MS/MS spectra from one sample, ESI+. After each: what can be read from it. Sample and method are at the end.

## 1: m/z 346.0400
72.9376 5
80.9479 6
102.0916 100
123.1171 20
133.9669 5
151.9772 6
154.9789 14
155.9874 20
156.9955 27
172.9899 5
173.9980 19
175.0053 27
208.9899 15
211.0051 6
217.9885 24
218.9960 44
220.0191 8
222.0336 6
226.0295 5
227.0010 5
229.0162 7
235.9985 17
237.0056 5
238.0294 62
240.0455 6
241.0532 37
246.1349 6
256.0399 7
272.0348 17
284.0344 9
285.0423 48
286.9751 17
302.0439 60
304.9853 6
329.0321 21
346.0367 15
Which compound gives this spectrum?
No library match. No confident formula. Low-mass fragments fit 123.1171 C9H15+, 102.0916 C5H12NO+. tR 0.8 min.

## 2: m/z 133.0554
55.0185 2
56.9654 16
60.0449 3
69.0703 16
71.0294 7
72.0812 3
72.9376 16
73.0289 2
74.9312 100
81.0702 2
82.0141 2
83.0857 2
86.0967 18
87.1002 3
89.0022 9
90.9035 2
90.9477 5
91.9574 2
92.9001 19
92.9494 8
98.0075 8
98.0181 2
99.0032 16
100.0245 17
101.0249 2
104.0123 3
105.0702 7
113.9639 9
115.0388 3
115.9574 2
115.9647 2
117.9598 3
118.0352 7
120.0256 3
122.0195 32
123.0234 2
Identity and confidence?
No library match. No confident formula. Low-mass fragments fit 69.0703 C5H9+. tR 1.6 min.

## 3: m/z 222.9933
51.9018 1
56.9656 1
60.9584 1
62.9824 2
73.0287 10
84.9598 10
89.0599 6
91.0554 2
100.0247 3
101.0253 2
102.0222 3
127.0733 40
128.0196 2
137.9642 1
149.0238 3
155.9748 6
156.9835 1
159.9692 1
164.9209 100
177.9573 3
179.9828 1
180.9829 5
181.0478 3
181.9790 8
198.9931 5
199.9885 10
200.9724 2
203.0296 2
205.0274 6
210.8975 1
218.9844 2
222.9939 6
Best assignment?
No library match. No confident formula. tR 0.5 min.

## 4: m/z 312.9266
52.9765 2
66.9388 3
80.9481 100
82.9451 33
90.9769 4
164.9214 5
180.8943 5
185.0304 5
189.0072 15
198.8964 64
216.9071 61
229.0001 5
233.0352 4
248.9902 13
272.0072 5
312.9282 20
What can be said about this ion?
Likely inorganic or metal-containing ion. Estimated probability 0.65. tR 0.5 min.

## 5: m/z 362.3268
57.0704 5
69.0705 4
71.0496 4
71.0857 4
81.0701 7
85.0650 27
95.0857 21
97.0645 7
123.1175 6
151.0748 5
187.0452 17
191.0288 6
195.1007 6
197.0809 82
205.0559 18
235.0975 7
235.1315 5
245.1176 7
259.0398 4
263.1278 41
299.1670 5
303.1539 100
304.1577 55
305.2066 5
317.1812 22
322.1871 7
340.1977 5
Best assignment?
Ion formula probably C20H44NO4+. This ion alone may not settle the call. Some main peaks are unassigned, so the spectrum may be mixed. tR 4.2 min.

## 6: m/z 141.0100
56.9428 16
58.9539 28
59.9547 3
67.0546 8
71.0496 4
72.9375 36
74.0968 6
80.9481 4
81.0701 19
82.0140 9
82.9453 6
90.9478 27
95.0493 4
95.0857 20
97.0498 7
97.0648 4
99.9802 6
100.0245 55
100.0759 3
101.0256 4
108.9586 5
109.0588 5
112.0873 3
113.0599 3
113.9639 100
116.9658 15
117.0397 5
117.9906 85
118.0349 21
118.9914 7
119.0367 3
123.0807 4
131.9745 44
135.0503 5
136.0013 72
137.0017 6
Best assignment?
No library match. No confident formula. tR 0.6 min.

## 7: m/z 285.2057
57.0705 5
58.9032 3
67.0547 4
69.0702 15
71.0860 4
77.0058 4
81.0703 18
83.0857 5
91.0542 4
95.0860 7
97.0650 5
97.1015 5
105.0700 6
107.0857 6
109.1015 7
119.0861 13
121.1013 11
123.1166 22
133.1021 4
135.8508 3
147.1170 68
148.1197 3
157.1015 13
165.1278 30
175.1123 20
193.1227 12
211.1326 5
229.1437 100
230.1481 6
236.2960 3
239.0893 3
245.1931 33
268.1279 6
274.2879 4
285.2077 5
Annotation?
Ion formula probably C16H29O4+. Estimated probability 0.81. tR 4.4 min.
Assigned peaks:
  m/z 57.0705 C4H9+
  m/z 69.0702 C5H9+
  m/z 71.0860 C5H11+
  m/z 81.0703 C6H9+
  m/z 83.0857 C6H11+
  m/z 95.0860 C7H11+
  m/z 97.0650 C6H9O+
  m/z 97.1015 C7H13+
  m/z 105.0700 C8H9+
  m/z 107.0857 C8H11+
  m/z 109.1015 C8H13+
  m/z 119.0861 C9H11+
  m/z 121.1013 C9H13+
  m/z 123.1166 C9H15+
  m/z 147.1170 C11H15+
  m/z 165.1278 C11H17O+
  m/z 211.1326 C12H19O3+
  m/z 229.1437 C12H21O4+
  m/z 285.2077 C16H29O4+ (precursor)

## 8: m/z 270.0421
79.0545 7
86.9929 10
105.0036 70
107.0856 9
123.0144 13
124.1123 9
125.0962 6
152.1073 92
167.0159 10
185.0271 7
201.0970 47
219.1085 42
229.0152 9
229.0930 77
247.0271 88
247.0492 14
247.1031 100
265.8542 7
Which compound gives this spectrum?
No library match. No confident formula. Low-mass fragments fit 107.0856 C8H11+, 79.0545 C6H7+. tR 2.0 min.

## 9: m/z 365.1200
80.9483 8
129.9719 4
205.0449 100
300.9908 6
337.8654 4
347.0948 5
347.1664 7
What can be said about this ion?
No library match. Tentative formulas, best first: C13H21N2O10+, score 0.12. tR 1.6 min.

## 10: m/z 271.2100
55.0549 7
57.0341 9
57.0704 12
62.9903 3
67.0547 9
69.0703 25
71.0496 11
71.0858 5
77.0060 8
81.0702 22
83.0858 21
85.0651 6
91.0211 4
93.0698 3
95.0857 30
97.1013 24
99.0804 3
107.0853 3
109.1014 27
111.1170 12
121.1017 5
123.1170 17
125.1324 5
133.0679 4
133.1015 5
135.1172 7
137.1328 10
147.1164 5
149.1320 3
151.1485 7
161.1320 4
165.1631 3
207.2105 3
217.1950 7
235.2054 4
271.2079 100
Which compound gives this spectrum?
C16H31OS+; most likely C16H30OS as [M+H]+. No structure assigned. This scan alone may not settle the call. Estimated probability 0.77. tR 4.4 min.
Assigned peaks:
  m/z 55.0549 C4H7+
  m/z 57.0341 C3H5O+
  m/z 57.0704 C4H9+
  m/z 62.9903 CH3OS+
  m/z 67.0547 C5H7+
  m/z 69.0703 C5H9+
  m/z 71.0496 C4H7O+
  m/z 71.0858 C5H11+
  m/z 77.0060 C2H5OS+
  m/z 81.0702 C6H9+
  m/z 83.0858 C6H11+
  m/z 85.0651 C5H9O+
  m/z 91.0211 C3H7OS+
  m/z 93.0698 C7H9+
  m/z 95.0857 C7H11+
  m/z 97.1013 C7H13+
  m/z 99.0804 C6H11O+
  m/z 107.0853 C8H11+
  m/z 109.1014 C8H13+
  m/z 111.1170 C8H15+
  m/z 121.1017 C9H13+
  m/z 123.1170 C9H15+
  m/z 125.1324 C9H17+
  m/z 133.0679 C6H13OS+
  m/z 133.1015 C10H13+
  m/z 135.1172 C10H15+
  m/z 137.1328 C10H17+
  m/z 147.1164 C11H15+
  m/z 149.1320 C11H17+
  m/z 151.1485 C11H19+
  m/z 165.1631 C12H21+
  m/z 207.2105 C15H27+
  m/z 217.1950 C16H25+
  m/z 235.2054 C16H27O+
  m/z 271.2079 C16H31OS+ (precursor)

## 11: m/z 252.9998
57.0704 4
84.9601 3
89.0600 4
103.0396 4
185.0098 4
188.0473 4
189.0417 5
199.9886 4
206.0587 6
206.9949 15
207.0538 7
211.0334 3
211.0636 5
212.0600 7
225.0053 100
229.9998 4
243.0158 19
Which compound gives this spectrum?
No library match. Tentative formulas, best first: C11H9O3S2+, score 0.11. Precursor loses CO to 225.0053, CH2O2 to 206.9949. tR 0.7 min.

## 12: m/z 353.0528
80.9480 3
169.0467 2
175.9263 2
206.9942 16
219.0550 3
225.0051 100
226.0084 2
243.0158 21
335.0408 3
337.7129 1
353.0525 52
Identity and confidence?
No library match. Tentative formulas, best first: C10H20NaO8P2+, score 0.65. The first would be C10H20O8P2 as [M+Na]+. Assuming C10H20NaO8P2+: main product ions: 243.0158 C4H14NaO6P2+, 225.0051 C4H12NaO5P2+, 206.9942 C4H10NaO4P2+. Precursor loses C6H10O4 to 206.9942. tR 0.7 min.

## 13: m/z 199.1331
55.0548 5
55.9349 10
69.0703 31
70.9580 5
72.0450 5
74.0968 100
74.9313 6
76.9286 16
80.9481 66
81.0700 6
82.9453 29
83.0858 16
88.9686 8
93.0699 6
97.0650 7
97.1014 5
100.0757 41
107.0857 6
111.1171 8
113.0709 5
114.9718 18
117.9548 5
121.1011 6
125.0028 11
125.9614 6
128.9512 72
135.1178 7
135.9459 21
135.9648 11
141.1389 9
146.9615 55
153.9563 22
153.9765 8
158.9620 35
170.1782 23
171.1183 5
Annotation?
Ion formula probably C11H19O3+. This ion alone may not settle the call. Some main peaks are unassigned, so the spectrum may be mixed. tR 4.3 min.

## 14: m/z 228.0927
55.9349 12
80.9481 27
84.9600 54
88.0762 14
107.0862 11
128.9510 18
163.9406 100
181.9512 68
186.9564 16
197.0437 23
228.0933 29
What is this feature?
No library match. No confident formula. tR 1.5 min.

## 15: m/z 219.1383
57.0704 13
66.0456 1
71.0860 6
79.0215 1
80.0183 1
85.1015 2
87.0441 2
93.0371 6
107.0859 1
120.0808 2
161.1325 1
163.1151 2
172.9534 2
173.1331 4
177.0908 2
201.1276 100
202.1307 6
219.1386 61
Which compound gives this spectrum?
[M+H]+ of C14H18O2; a weak lead is Pterosin B, Cc1cc2c(c(C)c1CCO)C(=O)C(C)C2 or something close to it. Estimated probability 0.59. tR 4.0 min.
Candidates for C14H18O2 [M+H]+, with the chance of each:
  Pterosin B, Cc1cc2c(c(C)c1CCO)C(=O)C(C)C2: 21%
  other: 79%
Assigned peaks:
  m/z 57.0704 C4H9+
  m/z 71.0860 C5H11+
  m/z 201.1276 C14H17O+
  m/z 219.1386 C14H19O2+ (precursor)

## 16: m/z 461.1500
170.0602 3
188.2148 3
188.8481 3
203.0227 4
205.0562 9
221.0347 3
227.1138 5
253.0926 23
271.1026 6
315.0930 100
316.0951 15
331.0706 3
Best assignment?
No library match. Tentative formulas, best first: C21H25N4O6S+, score 0.13. Precursor loses C6H10O4 to 315.0930. tR 0.8 min.

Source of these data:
Source given for the study: environmental samples
MS platform: Q Exactive
Preparation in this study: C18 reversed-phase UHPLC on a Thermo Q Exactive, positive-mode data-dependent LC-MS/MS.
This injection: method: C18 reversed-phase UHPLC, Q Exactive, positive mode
Dataset: EMP 500 Metabolomics
Tags: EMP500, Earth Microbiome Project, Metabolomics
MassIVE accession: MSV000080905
